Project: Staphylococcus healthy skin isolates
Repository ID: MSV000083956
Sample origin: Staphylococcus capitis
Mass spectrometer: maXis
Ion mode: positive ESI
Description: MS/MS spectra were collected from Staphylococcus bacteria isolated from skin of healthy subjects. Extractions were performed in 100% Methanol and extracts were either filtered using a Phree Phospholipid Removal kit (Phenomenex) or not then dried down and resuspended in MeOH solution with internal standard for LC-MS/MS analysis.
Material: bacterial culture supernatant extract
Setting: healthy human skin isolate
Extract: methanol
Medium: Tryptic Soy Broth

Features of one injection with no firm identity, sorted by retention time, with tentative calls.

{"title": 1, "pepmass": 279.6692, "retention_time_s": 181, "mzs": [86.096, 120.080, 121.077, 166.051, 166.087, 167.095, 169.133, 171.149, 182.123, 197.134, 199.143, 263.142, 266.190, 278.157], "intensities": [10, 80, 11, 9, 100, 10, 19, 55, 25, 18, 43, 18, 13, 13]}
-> No confident match or formula.

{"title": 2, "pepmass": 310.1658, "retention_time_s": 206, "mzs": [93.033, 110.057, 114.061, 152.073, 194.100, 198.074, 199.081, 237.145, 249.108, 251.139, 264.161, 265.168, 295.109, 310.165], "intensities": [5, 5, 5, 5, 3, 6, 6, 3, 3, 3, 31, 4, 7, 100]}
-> Precursor loses CH2O2 to 264.161. Candidate ion formulas, none certain: C13H28NO5S+ 0.13.

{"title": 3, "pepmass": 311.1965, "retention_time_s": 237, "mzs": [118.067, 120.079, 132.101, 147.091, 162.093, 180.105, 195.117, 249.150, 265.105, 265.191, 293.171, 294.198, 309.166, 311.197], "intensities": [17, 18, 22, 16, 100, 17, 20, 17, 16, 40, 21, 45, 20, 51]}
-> Ion formula probably C16H27N2O4+.
Peak assignments: m/z 118.067 C8H8N+ (loss of C8H19NO4); m/z 132.101 C6H14NO2+ (loss of C10H13NO2); m/z 147.091 C9H11N2+ (loss of C7H16O4); m/z 162.093 C10H12NO+ (loss of C6H15NO3); m/z 195.117 C15H15+ (loss of CH12N2O4); m/z 249.150 C15H21O3+ (loss of CH6N2O); m/z 265.191 C15H25N2O2+ (loss of CH2O2); m/z 311.197 C16H27N2O4+ precursor

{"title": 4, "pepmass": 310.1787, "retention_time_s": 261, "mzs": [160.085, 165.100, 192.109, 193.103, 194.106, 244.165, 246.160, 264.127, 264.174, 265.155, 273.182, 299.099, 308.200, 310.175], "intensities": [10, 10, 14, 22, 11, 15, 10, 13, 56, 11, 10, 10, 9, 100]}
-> Precursor loses CH2O2 to 264.174. Candidate ion formulas, none certain: C12H28N3O4S+ 0.09.

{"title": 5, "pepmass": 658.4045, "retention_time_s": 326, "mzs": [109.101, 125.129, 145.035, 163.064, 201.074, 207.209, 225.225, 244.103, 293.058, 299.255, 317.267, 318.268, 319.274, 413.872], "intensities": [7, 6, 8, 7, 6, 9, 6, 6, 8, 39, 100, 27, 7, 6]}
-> Ion formula probably C30H60NO14+.
Peak assignments: m/z 109.101 C8H13+; m/z 201.074 C9H13O5+; m/z 207.209 C15H27+; m/z 244.103 C7H18NO8+; m/z 299.255 C18H35O3+; m/z 317.267 C18H37O4+

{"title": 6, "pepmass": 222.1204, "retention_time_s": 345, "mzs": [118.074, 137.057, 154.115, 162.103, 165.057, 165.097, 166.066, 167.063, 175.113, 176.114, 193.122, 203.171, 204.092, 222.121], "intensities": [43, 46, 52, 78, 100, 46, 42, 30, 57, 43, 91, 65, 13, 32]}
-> Ion formula probably C13H17O3+. What was isolated is the M+1 isotope of that ion.
